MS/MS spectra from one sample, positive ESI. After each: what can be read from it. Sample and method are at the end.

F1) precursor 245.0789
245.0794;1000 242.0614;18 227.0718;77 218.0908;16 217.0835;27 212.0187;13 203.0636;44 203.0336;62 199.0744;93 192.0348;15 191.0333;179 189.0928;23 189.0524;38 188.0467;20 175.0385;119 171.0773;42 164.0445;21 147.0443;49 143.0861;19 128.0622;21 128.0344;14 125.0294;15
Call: C14H13O4+; most likely C14H12O4 as [M+H]+. No structure assigned. Class: Coumarins and derivatives. (p = 0.84). RT 3.8 min.
Peaks:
245.0794 = C14H13O4+ precursor
217.0835 = C13H13O3+ loss of CO
203.0336 = C11H7O4+ loss of C3H6
199.0744 = C13H11O2+ loss of CH2O2
191.0333 = C10H7O4+ loss of C4H6
189.0524 = C11H9O3+ loss of C3H4O
188.0467 = C11H8O3+•
175.0385 = C10H7O3+ loss of C4H6O
164.0445 = C9H8O3+•
147.0443 = C9H7O2+ loss of C5H6O2
128.0622 = C10H8+•

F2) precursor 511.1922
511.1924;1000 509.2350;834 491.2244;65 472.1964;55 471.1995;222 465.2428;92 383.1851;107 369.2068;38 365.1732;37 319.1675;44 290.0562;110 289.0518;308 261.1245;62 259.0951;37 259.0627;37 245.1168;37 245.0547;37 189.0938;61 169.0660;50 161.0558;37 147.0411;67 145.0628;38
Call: Best ion formula, uncertain: C26H32NaO9+. A better scan would help confirm this. RT 4.3 min.

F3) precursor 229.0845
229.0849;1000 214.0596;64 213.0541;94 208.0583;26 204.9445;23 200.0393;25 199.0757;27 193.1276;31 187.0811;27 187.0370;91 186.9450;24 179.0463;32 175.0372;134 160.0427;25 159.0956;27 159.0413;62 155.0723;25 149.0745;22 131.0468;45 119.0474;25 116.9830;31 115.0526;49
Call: The ion is C14H13O3+. RT 4.3 min.

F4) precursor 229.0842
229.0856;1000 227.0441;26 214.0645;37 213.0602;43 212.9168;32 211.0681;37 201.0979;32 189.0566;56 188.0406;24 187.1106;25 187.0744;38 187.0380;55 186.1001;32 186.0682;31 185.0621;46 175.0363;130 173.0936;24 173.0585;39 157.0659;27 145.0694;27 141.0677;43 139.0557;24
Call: The ion is C14H13O3+. RT 3.8 min.

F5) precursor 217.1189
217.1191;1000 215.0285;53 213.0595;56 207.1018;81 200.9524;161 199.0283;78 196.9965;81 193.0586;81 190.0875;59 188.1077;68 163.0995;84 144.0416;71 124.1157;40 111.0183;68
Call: The ion is C12H18NaO2+. This ion alone may not settle the call. RT 4.3 min.

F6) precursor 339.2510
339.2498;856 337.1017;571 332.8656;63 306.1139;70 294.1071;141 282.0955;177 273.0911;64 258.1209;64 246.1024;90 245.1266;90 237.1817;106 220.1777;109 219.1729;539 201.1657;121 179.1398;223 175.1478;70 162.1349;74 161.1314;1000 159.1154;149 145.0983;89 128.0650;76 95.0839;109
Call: The ion is C20H35O4+. A better scan would help confirm this. (p = 0.95). RT 4.1 min.
Peaks:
339.2498 = C20H35O4+ precursor
237.1817 = C15H25O2+
219.1729 = C15H23O+
175.1478 = C13H19+
161.1314 = C12H17+
159.1154 = C12H15+
95.0839 = C7H11+

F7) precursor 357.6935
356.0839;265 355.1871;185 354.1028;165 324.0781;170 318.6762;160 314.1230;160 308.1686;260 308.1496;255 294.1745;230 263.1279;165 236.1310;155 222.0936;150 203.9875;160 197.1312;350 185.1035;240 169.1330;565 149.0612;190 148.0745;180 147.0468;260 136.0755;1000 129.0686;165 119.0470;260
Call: Small ions: 136.0755 C8H10NO+, 129.0686 C10H9+. Often a marker: 136.0755 (tyrosine immonium); isomers are possible. RT 3.6 min.

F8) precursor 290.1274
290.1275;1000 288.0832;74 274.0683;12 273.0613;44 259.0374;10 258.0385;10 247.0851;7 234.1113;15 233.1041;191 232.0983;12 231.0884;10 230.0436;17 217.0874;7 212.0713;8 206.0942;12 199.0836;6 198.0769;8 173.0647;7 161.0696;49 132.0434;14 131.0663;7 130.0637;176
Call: C18H16N3O+; most likely C18H15N3O as [M+H]+. No structure assigned. (p = 0.90). RT 3.8 min.
Peaks:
290.1275 = C18H16N3O+ precursor
233.1041 = C16H13N2+ loss of C2H3NO
231.0884 = C16H11N2+ loss of C2H5NO
206.0942 = C15H12N+ loss of C3H4N2O
161.0696 = C9H9N2O+
132.0434 = C8H6NO+
130.0637 = C9H8N+

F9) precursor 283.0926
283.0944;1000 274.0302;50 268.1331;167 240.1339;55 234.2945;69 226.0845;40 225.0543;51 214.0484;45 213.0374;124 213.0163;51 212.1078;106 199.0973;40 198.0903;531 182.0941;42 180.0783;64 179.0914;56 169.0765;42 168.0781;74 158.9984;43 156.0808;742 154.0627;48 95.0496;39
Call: Best ion formula, uncertain: C15H16NaO4+. This ion alone may not settle the call. RT 3.9 min.

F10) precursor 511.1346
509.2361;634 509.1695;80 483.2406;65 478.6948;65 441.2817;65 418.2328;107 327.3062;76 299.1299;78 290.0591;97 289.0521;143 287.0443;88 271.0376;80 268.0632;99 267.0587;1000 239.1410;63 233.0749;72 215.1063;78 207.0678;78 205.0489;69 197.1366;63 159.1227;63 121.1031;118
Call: The ion is C28H24NaO8+. This ion alone may not settle the call. Some main peaks are unassigned, so the spectrum may be mixed. RT 3.9 min.

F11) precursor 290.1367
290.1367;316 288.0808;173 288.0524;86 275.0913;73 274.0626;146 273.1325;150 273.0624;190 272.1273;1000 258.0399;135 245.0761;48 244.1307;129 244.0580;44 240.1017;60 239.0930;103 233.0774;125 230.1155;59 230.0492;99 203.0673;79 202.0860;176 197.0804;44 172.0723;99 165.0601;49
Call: C16H20NO4+; most likely C16H19NO4 as [M+H]+. No structure assigned. (p = 0.82). RT 3.6 min.
Peaks:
290.1367 = C16H20NO4+ precursor
272.1273 = C16H18NO3+ loss of H2O
244.1307 = C15H18NO2+ loss of CH2O2
240.1017 = C15H14NO2+ loss of CH6O2
239.0930 = C15H13NO2+•
230.1155 = C14H16NO2+ loss of C2H4O2
202.0860 = C12H12NO2+ loss of C4H8O2
197.0804 = C10H13O4+ loss of C6H7N

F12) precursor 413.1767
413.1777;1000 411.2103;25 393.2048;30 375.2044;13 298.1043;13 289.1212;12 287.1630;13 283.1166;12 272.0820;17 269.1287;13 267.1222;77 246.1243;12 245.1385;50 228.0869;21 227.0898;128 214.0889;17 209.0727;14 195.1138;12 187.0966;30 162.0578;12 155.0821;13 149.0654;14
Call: C18H30NaO9+; most likely C18H30O9 as [M+Na]+. No structure assigned. A better scan would help confirm this. (p = 0.90). RT 3.8 min.
Peaks:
413.1777 = C18H30NaO9+ precursor
283.1166 = C14H19O6+
267.1222 = C14H19O5+
245.1385 = C12H21O5+
227.0898 = C11H15O5+
187.0966 = C9H15O4+

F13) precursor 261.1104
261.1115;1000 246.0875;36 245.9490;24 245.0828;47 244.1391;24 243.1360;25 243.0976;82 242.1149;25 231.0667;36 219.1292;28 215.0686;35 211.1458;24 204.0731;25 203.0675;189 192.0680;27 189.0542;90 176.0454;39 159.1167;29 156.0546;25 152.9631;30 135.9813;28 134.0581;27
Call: C15H17O4+; most likely C15H16O4 as [M+H]+. No structure assigned. RT 4.0 min.

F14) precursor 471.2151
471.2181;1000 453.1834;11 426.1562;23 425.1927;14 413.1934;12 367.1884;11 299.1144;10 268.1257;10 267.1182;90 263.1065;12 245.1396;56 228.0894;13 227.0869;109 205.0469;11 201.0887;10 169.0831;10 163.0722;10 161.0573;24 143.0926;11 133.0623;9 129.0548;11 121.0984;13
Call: Best ion formula, uncertain: C21H36NaO10+. A better scan would help confirm this. (p = 0.75). RT 4.2 min.
Peaks:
471.2181 = C21H36NaO10+ precursor
267.1182 = C12H20NaO5+
263.1065 = C9H20NaO7+
227.0869 = C9H16NaO5+
169.0831 = C7H14NaO3+
163.0722 = C8H12NaO2+
161.0573 = C8H10NaO2+
133.0623 = C7H10NaO+
129.0548 = C6H9O3+

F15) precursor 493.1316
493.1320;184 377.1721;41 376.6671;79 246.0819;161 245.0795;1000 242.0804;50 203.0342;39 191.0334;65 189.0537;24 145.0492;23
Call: Best ion formula, uncertain: C23H25O12+. A better scan would help confirm this. (p = 0.87). RT 3.6 min.
Peaks:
493.1320 = C23H25O12+ precursor
245.0795 = C14H13O4+
191.0334 = C10H7O4+

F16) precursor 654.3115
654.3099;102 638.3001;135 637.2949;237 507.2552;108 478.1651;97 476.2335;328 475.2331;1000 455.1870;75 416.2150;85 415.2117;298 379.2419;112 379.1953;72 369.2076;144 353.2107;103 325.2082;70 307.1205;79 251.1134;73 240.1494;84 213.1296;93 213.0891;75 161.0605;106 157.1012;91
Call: Best ion formula, uncertain: C38H44N3O7+. A better scan would help confirm this. (p = 0.74). RT 4.3 min.
Peaks:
654.3099 = C38H44N3O7+ precursor
478.1651 = C30H24NO5+
475.2331 = C32H31N2O2+
369.2076 = C26H27NO+•
353.2107 = C23H29O3+
325.2082 = C17H29N2O4+
307.1205 = C22H15N2+
213.0891 = C14H13O2+
157.1012 = C12H13+

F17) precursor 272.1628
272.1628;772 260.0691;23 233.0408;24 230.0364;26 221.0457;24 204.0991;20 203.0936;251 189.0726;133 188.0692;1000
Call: C17H22NO2+; most likely C17H21NO2 as [M+H]+. No structure assigned. (p = 0.88). RT 4.3 min.
Peaks:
272.1628 = C17H22NO2+ precursor
203.0936 = C12H13NO2+•
188.0692 = C11H10NO2+ loss of C6H12
Ranked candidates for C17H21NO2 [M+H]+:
COc1cccc2c(=O)cc(CCC=C(C)C)n(C)c12 (in silico) (0.19)
none of these (0.81)

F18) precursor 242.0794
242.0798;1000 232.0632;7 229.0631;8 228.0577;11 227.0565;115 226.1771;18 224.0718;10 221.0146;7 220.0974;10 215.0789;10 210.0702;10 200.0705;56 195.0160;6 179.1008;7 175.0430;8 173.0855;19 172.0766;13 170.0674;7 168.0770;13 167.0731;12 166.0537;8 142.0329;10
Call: The ion is C14H12NO3+. A better scan would help confirm this. (p = 0.96). RT 4.3 min.
Peaks:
242.0798 = C14H12NO3+ precursor
227.0565 = C13H9NO3+•
200.0705 = C12H10NO2+ loss of C2H2O
167.0731 = C12H9N+•

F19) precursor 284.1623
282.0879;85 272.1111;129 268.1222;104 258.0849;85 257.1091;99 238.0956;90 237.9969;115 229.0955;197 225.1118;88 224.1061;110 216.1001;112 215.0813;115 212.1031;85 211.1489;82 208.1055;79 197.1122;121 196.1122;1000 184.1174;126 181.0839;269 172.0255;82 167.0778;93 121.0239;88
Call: C18H22NO2+; most likely C18H21NO2 as [M+H]+. No structure assigned. (p = 0.86). RT 4.1 min.
Peaks:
224.1061 = C15H14NO+ loss of C3H8O
216.1001 = C13H14NO2+ loss of C5H8
196.1122 = C14H14N+ loss of C4H8O2

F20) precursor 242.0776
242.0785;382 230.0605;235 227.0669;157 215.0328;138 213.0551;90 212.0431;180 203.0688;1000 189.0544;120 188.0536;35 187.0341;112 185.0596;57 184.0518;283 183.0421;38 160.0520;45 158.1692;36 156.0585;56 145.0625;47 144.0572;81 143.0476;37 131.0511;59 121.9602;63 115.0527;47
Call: Best ion formula, uncertain: C12H13NNaO3+. A better scan would help confirm this. (p = 0.75). RT 3.8 min.
Peaks:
242.0785 = C12H13NNaO3+ precursor
212.0431 = C11H9NaO3+•
203.0688 = C12H11O3+ loss of H2NNa
189.0544 = C11H9O3+ loss of CH4NNa
187.0341 = C9H8NaO3+ loss of C3H5N
185.0596 = C12H9O2+ loss of H4NNaO
184.0518 = C12H8O2+•
145.0625 = C8H10NaO+ loss of C4H3NO2
115.0527 = C9H7+

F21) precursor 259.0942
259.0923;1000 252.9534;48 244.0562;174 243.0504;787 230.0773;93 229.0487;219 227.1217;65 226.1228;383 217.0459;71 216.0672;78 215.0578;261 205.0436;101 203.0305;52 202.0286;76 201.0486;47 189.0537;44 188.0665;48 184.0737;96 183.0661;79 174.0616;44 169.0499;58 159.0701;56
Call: The ion is C15H15O4+. A better scan would help confirm this. RT 3.7 min.

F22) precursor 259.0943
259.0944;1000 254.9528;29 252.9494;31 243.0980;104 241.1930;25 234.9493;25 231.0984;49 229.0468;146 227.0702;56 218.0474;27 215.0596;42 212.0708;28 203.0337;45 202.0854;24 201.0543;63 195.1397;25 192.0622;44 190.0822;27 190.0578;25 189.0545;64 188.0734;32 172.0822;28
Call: C15H15O4+; most likely C15H14O4 as [M+H]+. No structure assigned. RT 4.0 min.

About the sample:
Source: Citrus sinensis
Instrument: maXis 4G
Preparation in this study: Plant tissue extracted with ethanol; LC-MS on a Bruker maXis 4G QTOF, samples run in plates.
Strain: Parson Brown
Hlb disease rating: 3
Health: Sick
Genotype: rootstock: Sour Orange
Material: Roots
Data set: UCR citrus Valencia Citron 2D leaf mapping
